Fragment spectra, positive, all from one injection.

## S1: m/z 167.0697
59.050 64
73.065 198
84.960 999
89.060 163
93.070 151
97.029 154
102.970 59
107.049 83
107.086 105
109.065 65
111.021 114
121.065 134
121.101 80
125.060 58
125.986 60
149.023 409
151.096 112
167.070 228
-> Likely formula C9H10O3 ([M+H]+, ion C9H11O3+). Much of the strong signal is not assigned to this ion. Observed at 477 s.

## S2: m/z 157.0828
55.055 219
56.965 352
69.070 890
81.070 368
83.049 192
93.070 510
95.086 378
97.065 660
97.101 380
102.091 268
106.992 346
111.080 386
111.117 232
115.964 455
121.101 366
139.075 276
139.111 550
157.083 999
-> Best ion formula, uncertain: C6H14NaO3+. A better scan would help confirm this. Observed at 478 s.

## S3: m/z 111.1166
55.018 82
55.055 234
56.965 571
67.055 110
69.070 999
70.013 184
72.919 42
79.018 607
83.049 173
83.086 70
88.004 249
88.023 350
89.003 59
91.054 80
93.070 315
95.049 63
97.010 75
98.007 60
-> Composition C8H15+; not identified further. A better scan would help confirm this. Observed at 480 s.

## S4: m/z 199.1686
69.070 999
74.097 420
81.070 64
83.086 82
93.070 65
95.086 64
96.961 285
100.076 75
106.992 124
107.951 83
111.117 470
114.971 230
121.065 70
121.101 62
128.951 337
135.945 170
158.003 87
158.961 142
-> Composition C12H23O2+; not identified further. A better scan would help confirm this. Observed at 482 s.

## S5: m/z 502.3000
107.086 82 <C8H11+>
111.081 82 <C7H11O+>
121.101 86 <C9H13+>
199.147 86 <C15H19+>
225.163 94 <C17H21+>
227.180 93 <C17H23+>
241.194 193 <C18H25+>
245.189 113 <C17H25O+>
251.180 96 <C19H23+>
259.205 229 <C18H27O+>
269.189 366 <C19H25O+>
275.201 93 <C18H27O2+>
287.199 999
288.200 110
305.211 669 <C19H29O3+>
323.220 110 <C19H31O4+>
331.237 105
349.246 653
-> Best ion formula, uncertain: C25H44NO9+. Observed at 483 s.

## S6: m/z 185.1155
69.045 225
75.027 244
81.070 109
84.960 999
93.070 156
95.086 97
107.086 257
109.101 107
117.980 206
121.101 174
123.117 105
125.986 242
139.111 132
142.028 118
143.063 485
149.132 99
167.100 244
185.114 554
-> Mass differences fit CH2O2 to 139.111, CH2O2 + H2O to 121.101. By mass alone: 123.117 C9H15+, 121.101 C9H13+, 109.101 C8H13+, 107.086 C8H11+, 95.086 C7H11+, 93.070 C7H9+. Formula: undetermined. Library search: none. Observed at 484 s.

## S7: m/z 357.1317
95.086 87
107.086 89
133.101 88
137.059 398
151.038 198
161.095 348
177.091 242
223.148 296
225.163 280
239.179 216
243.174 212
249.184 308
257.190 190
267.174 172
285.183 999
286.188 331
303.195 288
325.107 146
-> Best ion formula, uncertain: C20H21O6+. Much of the strong signal is not assigned to this ion. Observed at 484 s.

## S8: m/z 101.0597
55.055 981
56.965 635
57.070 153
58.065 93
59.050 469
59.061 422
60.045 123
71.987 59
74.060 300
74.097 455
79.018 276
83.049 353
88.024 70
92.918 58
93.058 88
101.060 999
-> Likely formula C5H8O2 ([M+H]+, ion C5H9O2+). Observed at 485 s.

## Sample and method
Listed for the study as a whole: Bacteria, Fungi
Acquired on: Q Exactive Plus
Preparation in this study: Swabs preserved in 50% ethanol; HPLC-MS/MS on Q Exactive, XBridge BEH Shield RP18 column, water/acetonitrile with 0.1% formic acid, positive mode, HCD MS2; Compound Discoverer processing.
Material: building material coupon swab
Setting: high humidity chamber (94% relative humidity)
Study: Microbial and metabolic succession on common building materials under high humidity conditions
Keywords: metabolomics, built environment
